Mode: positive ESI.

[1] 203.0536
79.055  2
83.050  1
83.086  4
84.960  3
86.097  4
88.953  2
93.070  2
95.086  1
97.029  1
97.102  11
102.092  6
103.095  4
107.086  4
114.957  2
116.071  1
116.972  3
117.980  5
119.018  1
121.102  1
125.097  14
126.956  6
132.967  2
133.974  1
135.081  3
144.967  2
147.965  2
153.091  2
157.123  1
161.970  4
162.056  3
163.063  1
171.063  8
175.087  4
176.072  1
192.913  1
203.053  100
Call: Fragments with one fitting formula: 83.050 C5H7O+, 79.055 C6H7+. No formula scored well. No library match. RT = 17 s

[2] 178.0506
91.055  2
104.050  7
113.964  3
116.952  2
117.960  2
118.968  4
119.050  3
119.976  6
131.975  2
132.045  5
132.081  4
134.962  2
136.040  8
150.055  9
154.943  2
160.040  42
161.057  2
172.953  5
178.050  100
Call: Tentative composition C9H8NO3+. This spectrum alone may not be enough to confirm it. (p = 0.56). RT = 17 s.
Assigned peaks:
  m/z 91.055 C7H7+ (C2HNO3 lost)
  m/z 104.050 C7H6N+ (C2H2O3 lost)
  m/z 119.050 C8H7O+ (CHNO2 lost)
  m/z 132.045 C8H6NO+ (CH2O2 lost)
  m/z 136.040 C7H6NO2+ (C2H2O lost)
  m/z 150.055 C8H8NO2+ (CO lost)
  m/z 160.040 C9H6NO2+ (H2O lost)
  m/z 178.050 C9H8NO3+ (precursor)

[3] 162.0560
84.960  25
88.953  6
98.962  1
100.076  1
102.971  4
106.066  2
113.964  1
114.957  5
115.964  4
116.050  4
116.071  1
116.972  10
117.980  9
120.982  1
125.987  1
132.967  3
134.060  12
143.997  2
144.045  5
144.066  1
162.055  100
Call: Tentative composition C9H8NO2+. RT = 17 s

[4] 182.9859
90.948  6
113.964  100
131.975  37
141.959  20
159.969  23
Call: Likely inorganic or metal-containing ion. (p = 0.80). RT = 19 s

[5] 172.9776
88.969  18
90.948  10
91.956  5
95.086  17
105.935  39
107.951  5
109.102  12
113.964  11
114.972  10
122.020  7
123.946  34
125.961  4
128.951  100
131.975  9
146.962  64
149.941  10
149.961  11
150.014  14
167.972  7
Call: Likely inorganic or metal-containing ion. (p = 0.80). RT = 25 s

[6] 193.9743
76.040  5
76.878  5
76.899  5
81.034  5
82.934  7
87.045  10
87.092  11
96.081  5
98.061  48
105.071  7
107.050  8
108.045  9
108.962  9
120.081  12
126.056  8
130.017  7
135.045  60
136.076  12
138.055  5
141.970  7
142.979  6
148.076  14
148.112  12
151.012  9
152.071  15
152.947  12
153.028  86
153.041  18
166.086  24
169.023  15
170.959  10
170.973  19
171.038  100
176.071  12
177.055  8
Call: No formula scored well. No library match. RT = 34 s

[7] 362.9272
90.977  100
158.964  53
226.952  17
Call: Probably not a sample metabolite as such: salt cluster ion, C5H5O10Na6+. (p = 0.94). RT = 44 s

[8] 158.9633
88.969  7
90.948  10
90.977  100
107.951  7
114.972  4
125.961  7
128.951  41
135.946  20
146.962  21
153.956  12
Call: Likely inorganic or metal-containing ion. (p = 0.80). RT = 46 s

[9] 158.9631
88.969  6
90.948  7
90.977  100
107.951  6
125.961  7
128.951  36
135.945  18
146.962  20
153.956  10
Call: Likely inorganic or metal-containing ion. (p = 0.80). RT = 82 s

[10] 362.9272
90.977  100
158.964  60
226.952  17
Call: Probably not a sample metabolite as such: salt cluster ion, C5H5O10Na6+. (p = 0.94). RT = 85 s

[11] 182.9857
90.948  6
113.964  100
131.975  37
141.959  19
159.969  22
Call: Likely inorganic or metal-containing ion. (p = 0.80). RT = 86 s

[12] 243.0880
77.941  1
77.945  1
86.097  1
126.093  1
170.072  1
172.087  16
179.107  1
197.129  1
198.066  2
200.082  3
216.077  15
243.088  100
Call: [M+H]+ of C12H10N4O2, probably lumichrome, Cc1cc2nc3[nH]c(=O)[nH]c(=O)c3nc2cc1C. Likely class: Pteridines and derivatives. (p = 0.76). RT = 95 s.
Assigned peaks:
  m/z 170.072 C10H8N3+ (C2H3NO2 lost)
  m/z 172.087 C10H10N3+ (C2HNO2 lost)
  m/z 198.066 C11H8N3O+ (CH3NO lost)
  m/z 200.082 C11H10N3O+ (HNCO lost)
  m/z 216.077 C11H10N3O2+ (HCN lost)
  m/z 243.088 C12H11N4O2+ (precursor)
Ranked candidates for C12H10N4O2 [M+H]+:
  lumichrome, Cc1cc2nc3[nH]c(=O)[nH]c(=O)c3nc2cc1C: 76%
  not listed: 24%

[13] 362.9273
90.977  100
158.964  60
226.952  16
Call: Probably not a sample metabolite as such: salt cluster ion, C5H5O10Na6+. (p = 0.94). RT = 119 s

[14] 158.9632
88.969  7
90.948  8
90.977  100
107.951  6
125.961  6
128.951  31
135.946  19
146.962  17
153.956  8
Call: Likely inorganic or metal-containing ion. (p = 0.80). RT = 128 s

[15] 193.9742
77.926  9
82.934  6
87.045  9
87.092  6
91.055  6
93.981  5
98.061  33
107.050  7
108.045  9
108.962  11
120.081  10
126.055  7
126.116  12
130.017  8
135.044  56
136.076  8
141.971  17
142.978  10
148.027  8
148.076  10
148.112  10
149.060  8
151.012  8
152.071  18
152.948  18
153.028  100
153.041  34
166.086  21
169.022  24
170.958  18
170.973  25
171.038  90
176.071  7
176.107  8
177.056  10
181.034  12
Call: No formula scored well. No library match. RT = 136 s

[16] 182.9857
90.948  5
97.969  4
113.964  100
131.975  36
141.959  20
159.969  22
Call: Likely inorganic or metal-containing ion. (p = 0.80). RT = 138 s

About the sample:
Organism: Mus musculus
Acquired on: Q Exactive
Study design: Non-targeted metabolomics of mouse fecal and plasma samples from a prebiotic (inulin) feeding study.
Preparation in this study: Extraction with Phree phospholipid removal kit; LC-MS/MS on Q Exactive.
Treatment: inulin prebiotic
Material: plasma
Extract: Phree phospholipid removal kit
Data set: Plasma and Fecal Samples
